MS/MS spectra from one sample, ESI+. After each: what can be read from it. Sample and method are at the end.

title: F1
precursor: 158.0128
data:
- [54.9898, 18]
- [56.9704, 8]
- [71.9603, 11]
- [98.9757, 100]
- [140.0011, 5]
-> Likely inorganic or metal-containing ion. (p = 0.80). Eluted at 70 s.

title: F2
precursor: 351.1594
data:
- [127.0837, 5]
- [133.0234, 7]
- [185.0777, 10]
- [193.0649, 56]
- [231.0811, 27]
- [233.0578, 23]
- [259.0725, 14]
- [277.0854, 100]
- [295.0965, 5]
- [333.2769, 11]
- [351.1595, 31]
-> Candidate ion formulas, none certain: C22H23O4+ 0.69. Under C22H23O4+: peaks explained: 295.0965 C18H15O4+, 277.0854 C18H13O3+, 231.0811 C17H11O+, 193.0649 C14H9O+. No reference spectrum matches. Eluted at 61 s.

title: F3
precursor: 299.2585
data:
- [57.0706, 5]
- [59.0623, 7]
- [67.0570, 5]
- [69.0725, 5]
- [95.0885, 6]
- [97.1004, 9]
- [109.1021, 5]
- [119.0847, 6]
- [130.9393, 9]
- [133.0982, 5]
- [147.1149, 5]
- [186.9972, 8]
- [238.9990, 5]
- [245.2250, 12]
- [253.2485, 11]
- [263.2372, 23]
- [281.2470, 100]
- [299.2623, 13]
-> Ion C18H35O3+, likely [M+H]+ of C18H34O3; structure open. This scan alone may not settle the call. (p = 0.84). Eluted at 60 s.
Peaks: m/z 57.0706 C4H9+; m/z 97.1004 C7H13+; m/z 109.1021 C8H13+; m/z 263.2372 C18H31O+ loss of 2 H2O; m/z 281.2470 C18H33O2+ loss of H2O
Chance of each structure: 10-Oxooctadecanoic acid, CCCCCCCCC(=O)CCCCCCCCC(=O)O as [M+H]+, p=0.06; 12-Oxooctadecanoic acid, CCCCCCC(=O)CCCCCCCCCCC(=O)O as [M+H]+, p=0.03; 9,10-Dihydroxystearic acid, CCCCCCCCC(O)C(O)CCCCCCCC(=O)O as [M+H-H2O]+, p=0.03; none of these, p=0.88

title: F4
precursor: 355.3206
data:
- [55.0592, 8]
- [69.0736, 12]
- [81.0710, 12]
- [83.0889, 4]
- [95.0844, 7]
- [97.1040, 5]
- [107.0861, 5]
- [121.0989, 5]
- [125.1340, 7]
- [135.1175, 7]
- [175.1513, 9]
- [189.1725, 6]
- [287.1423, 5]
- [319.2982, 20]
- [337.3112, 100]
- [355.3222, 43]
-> Tentative composition C22H43O3+. This ion alone may not settle the call. (p = 0.84). Eluted at 73 s.
Peaks: m/z 81.0710 C6H9+; m/z 107.0861 C8H11+; m/z 135.1175 C10H15+; m/z 337.3112 C22H41O2+ loss of H2O; m/z 355.3222 C22H43O3+ (precursor)

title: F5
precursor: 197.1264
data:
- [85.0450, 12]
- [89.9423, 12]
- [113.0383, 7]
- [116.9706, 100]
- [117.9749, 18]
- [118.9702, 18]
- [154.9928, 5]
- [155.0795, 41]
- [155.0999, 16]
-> Mass differences fit C3H6 to 155.0795. Formula: undetermined. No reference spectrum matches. Eluted at 80 s.

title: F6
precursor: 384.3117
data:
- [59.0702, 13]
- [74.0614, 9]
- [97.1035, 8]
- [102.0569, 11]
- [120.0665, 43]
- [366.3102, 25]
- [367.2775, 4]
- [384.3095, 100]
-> Tentative composition C22H42NO4+. Eluted at 81 s.

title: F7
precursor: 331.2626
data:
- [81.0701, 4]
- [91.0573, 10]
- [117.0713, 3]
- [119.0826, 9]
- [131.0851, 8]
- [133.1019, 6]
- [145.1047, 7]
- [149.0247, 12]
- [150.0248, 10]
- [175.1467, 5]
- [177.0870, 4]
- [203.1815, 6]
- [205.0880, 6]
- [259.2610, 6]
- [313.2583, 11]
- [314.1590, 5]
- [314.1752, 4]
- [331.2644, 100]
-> The ion is C22H35O2+. Eluted at 63 s.

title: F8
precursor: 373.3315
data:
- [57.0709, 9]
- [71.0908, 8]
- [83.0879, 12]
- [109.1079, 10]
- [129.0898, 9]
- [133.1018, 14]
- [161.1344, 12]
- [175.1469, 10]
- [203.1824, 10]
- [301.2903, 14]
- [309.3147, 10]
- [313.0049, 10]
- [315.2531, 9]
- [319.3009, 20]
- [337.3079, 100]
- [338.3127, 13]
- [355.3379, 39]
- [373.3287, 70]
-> Mass differences fit 3 H2O to 319.3009. Low-mass fragments fit 133.1018 C10H13+, 57.0709 C4H9+. Formula: undetermined. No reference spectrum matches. Eluted at 73 s.

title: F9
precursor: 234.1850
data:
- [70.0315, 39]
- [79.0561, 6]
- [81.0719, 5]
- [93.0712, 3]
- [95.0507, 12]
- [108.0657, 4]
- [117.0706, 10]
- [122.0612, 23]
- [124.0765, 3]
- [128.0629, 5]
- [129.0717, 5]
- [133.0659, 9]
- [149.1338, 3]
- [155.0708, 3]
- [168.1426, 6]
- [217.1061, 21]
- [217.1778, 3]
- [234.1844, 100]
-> Tentative composition C15H24NO+. This scan alone may not settle the call. Eluted at 73 s.

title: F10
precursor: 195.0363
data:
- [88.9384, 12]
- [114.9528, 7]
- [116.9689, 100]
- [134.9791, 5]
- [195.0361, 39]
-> Likely inorganic or metal-containing ion. (p = 0.80). Eluted at 75 s.

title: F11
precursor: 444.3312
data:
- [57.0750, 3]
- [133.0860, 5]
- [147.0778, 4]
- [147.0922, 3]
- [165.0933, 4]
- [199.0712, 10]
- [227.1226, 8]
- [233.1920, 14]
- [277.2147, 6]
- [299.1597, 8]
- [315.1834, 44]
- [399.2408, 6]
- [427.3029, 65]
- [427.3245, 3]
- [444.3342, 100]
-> The ion is C24H46NO6+. This scan alone may not settle the call. Eluted at 74 s.

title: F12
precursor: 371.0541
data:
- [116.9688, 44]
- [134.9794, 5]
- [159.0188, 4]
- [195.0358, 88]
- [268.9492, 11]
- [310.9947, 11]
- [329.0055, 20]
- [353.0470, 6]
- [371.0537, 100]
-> Likely metal adduct ion. (p = 0.78). Eluted at 73 s.

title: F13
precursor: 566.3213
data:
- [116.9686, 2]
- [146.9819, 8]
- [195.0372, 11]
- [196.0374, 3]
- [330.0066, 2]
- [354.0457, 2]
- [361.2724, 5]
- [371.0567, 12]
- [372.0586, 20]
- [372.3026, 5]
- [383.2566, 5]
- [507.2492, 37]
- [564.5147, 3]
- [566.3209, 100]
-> Ion C28H50NNaO7P+, likely [M+Na]+ of C28H50NO7P; structure open. (p = 0.95). Eluted at 75 s.
Peaks: m/z 146.9819 C2H5NaO4P+; m/z 507.2492 C25H41NaO7P+ loss of C3H9N; m/z 566.3209 C28H50NNaO7P+ (precursor)

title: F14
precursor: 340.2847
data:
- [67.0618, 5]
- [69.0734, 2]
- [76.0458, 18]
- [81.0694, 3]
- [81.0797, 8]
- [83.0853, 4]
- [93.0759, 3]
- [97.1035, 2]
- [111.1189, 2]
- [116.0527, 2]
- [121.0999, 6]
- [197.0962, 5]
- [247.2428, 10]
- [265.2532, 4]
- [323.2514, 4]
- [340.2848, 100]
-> Tentative composition C20H38NO3+. Eluted at 78 s.

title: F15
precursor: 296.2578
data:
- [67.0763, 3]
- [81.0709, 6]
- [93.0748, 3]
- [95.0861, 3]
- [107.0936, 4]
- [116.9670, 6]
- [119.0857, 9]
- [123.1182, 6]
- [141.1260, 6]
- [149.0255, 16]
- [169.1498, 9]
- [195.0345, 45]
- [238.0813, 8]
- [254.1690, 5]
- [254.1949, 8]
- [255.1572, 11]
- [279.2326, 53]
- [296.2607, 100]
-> The ion is C18H34NO2+. Eluted at 63 s.

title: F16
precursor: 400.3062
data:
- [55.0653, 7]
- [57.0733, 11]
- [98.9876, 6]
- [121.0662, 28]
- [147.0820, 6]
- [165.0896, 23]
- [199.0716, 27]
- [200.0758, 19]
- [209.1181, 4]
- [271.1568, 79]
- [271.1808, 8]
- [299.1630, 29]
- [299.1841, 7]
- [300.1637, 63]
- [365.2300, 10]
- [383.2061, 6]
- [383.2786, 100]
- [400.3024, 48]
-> Tentative composition C22H42NO5+. This scan alone may not settle the call. Eluted at 73 s.

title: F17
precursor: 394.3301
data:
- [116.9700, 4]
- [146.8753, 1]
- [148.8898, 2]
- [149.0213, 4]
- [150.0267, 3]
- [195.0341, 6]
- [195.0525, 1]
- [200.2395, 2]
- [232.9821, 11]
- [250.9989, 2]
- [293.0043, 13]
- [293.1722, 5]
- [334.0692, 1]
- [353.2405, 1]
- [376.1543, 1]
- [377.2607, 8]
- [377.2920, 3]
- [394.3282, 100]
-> Tentative composition C22H45NNaO3+. This ion alone may not settle the call. Eluted at 76 s.

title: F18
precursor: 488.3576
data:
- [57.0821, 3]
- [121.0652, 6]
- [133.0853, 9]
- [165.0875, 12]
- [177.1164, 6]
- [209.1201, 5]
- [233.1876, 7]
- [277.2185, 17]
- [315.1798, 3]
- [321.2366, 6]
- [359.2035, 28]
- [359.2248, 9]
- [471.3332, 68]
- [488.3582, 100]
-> Mass differences fit NH3 to 471.3332. Low-mass fragments fit 121.0652 C8H9O+. Formula: undetermined. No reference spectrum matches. Eluted at 71 s.

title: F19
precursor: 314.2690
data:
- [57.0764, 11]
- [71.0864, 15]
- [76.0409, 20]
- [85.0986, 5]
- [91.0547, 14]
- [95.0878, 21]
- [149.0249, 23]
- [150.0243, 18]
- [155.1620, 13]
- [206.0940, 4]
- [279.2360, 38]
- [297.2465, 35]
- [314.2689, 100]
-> Tentative composition C18H36NO3+. Eluted at 71 s.

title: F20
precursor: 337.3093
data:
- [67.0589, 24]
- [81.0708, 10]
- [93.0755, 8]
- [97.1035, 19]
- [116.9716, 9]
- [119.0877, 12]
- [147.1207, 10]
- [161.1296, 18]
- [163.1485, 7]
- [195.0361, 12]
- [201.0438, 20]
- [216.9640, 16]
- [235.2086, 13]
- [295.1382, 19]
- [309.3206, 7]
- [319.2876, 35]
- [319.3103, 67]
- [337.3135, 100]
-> Low-mass fragments fit 163.1485 C12H19+, 81.0708 C6H9+. Formula: undetermined. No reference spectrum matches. Eluted at 78 s.

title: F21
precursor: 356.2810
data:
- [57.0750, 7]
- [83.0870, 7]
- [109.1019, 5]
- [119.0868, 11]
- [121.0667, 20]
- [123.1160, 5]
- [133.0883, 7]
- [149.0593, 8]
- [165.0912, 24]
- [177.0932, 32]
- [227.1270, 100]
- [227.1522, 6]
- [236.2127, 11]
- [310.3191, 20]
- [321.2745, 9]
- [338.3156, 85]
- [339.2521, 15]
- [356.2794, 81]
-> Tentative composition C20H38NO4+. This scan alone may not settle the call. Eluted at 75 s.

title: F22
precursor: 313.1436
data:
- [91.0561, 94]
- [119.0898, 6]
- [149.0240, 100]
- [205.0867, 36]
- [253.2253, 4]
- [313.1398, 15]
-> [M+H]+ of C19H20O4; probably Benzyl butyl phthalate, CCCCOC(=O)c1ccccc1C(=O)OCc1ccccc1 or a near isomer. This scan alone may not settle the call. (p = 0.80). Eluted at 63 s.
Peaks: m/z 149.0240 C8H5O3+; m/z 205.0867 C12H13O3+
Chance of each structure for C19H20O4 [M+H]+: Benzyl butyl phthalate, CCCCOC(=O)c1ccccc1C(=O)OCc1ccccc1, p=0.80; none of these, p=0.20

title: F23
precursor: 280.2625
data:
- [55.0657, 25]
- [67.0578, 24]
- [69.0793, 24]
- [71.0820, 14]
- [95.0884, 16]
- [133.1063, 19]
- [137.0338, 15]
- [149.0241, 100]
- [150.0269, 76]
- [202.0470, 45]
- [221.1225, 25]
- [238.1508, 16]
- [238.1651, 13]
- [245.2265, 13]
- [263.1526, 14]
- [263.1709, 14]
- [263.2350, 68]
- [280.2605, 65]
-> Tentative composition C18H34NO+. Eluted at 63 s.

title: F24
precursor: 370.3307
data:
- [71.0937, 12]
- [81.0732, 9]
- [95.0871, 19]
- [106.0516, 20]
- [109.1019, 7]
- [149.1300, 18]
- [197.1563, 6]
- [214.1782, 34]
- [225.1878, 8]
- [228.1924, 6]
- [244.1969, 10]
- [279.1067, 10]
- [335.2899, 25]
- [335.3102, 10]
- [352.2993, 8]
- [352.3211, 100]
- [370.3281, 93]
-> Mass differences fit H2O to 352.3211. Low-mass fragments fit 109.1019 C8H13+. Formula: undetermined. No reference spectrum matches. Eluted at 76 s.

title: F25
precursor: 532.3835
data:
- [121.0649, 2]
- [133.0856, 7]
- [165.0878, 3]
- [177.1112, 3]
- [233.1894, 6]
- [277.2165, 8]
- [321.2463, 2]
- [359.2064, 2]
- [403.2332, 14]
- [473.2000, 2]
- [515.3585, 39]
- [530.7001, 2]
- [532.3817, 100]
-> Likely CC(C)(C)CC(C)(C)c1ccc(OCCOCCOCCOCCOCCOCCOCCO)cc1 (C28H50O8, [M+NH4]+). Likely class: Benzene and substituted derivatives. (p = 0.73). Eluted at 69 s.
Peaks: m/z 121.0649 C8H9O+; m/z 233.1894 C16H25O+; m/z 277.2165 C18H29O2+; m/z 359.2064 C18H31O7+; m/z 403.2332 C20H35O8+; m/z 515.3585 C28H51O8+ loss of NH3; m/z 532.3817 C28H54NO8+ (precursor)
Chance of each structure for C28H50O8 [M+NH4]+: CC(C)(C)CC(C)(C)c1ccc(OCCOCCOCCOCCOCCOCCOCCO)cc1, p=0.73; CCCCCC(C)(C)c1ccc(OCCOCCOCCOCCOCCOCCOCCO)cc1, p=0.03; none of these, p=0.24

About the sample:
Species named by the depositors: Homo sapiens/Rattus norvegicus
Sample: method: QTOF positive mode
Dataset: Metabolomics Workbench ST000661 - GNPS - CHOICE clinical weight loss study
Keywords: Metabolomics Workbench, ST000661, MS analysis
